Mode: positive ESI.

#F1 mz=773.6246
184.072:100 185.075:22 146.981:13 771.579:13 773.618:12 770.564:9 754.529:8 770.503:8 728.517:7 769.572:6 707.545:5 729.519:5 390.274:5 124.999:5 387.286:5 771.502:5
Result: A weak lead: PC O-36:2, C44H86NO7P, [M+H]+. What was isolated is the M+1 isotope of that ion. Confidence 0.69. Retention 972 s.

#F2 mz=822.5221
184.072:100 146.981:53 754.524:36 571.469:20[C37H63O4+] 809.589:15 822.515:15 647.495:10 808.583:10 755.546:10 125.001:9 550.492:8 625.514:8 820.517:8 549.487:7[C35H65O4+] 818.601:7 820.597:6 185.073:6 805.540:5
Result: Ion C45H77NO10P+, likely [M+H]+ of C45H76NO10P; structure open. Likely class: Glycerophospholipids. A better scan would help confirm this. Confidence 0.83. Retention 973 s.

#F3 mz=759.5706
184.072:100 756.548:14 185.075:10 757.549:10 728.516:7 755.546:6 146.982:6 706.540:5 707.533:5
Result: Probably PC 34:2, C42H80NO8P, as [M+H]+. What was isolated is the M+1 isotope of that ion. Confidence 0.89. Retention 973 s.

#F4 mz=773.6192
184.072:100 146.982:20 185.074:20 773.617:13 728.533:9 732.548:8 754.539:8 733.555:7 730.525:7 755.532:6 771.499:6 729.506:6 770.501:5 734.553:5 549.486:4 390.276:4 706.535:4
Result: A weak lead: PC O-36:2, C44H86NO7P, [M+H]+. What was isolated is the M+1 isotope of that ion. Confidence 0.62. Retention 975 s.

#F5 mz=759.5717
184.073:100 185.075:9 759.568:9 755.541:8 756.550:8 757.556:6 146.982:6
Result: Probably PC 34:2, C42H80NO8P, as [M+H]+. What was isolated is the M+1 isotope of that ion. Confidence 0.89. Retention 975 s.

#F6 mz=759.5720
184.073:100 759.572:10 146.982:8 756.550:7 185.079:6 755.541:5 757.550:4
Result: Probably PC 34:2, C42H80NO8P, as [M+H]+. What was isolated is the M+1 isotope of that ion. Confidence 0.90. Retention 977 s.

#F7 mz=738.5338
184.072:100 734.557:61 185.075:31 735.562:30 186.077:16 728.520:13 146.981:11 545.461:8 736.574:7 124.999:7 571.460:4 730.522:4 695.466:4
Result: Best ion formula, uncertain: C42H77NO7P+. Some main peaks are unassigned, so the spectrum may be mixed. Retention 979 s.

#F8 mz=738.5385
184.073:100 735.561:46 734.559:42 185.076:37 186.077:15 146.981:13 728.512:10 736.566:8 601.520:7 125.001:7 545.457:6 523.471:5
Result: Best ion formula, uncertain: C42H77NO7P+. Some main peaks are unassigned, so the spectrum may be mixed. Retention 981 s.

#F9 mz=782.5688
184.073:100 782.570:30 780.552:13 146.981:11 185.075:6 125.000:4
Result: Best ion formula, uncertain: C44H81NO8P+. Likely class: Glycerophospholipids. Confidence 0.70. Retention 990 s.

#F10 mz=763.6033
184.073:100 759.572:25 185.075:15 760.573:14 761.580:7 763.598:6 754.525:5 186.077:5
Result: Probably PC 34:0, C42H84NO8P, as [M+H]+. What was isolated is the M+1 isotope of that ion. Confidence 0.74. Retention 990 s.

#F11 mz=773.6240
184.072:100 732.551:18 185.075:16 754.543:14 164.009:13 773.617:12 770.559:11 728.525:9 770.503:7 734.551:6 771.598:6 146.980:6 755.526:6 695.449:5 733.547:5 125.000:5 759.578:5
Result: Probably PC O-36:2, C44H86NO7P, as [M+H]+. What was isolated is the M+1 isotope of that ion. Confidence 0.79. Retention 992 s.

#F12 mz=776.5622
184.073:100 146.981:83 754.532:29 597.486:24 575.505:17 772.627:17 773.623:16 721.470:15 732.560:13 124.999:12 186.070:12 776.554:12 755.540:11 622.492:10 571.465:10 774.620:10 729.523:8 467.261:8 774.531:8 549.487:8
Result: Best ion formula, uncertain: C45H79NO7P+. A better scan would help confirm this. Some main peaks are unassigned, so the spectrum may be mixed. Retention 993 s.

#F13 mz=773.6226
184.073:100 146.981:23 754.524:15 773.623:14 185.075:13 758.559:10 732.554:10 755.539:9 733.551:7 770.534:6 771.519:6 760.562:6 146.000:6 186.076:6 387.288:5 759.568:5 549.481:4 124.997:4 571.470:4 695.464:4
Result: Probably PC O-36:2, C44H86NO7P, as [M+H]+. What was isolated is the M+1 isotope of that ion. Confidence 0.72. Retention 993 s.

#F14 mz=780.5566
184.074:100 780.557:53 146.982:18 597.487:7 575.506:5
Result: Best ion formula, uncertain: C42H80NNaO8P+. Likely class: Glycerophospholipids. Confidence 0.62. Retention 995 s.

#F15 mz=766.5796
184.074:100 754.543:28 146.983:28 766.581:21[C44H81NO7P+ (precursor)] 185.077:10 758.570:10 627.543:9 763.607:9 575.504:8[C37H67O4+] 597.488:7 762.607:6 732.565:6 755.539:6 125.000:5 764.606:5 756.544:5 571.463:4 706.540:4 549.491:4 628.538:4[C37H75NO4P+]
Result: Best ion formula, uncertain: C44H81NO7P+. Likely class: Glycerophospholipids. Confidence 0.87. Retention 995 s.

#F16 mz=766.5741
184.073:100 754.534:20 766.576:20[C44H81NO7P+ (precursor)] 758.569:15 146.983:15 185.076:12 762.592:6 763.609:6 627.534:6[C41H71O4+] 755.541:5 575.500:5[C37H67O4+] 597.485:4 549.499:4 576.519:4
Result: Best ion formula, uncertain: C44H81NO7P+. Likely class: Glycerophospholipids. Confidence 0.87. Retention 997 s.

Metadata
Sample origin: Homo sapiens
Acquired on: maXis
Study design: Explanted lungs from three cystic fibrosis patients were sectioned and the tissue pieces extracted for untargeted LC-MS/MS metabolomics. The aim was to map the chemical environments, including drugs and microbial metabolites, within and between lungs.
Sample metadata: clinical group: cystic fibrosis; extract: ethyl acetate:methanol:water 2:2:1; material: lung tissue
Dataset: Cystic Fibrosis Human lung tissue
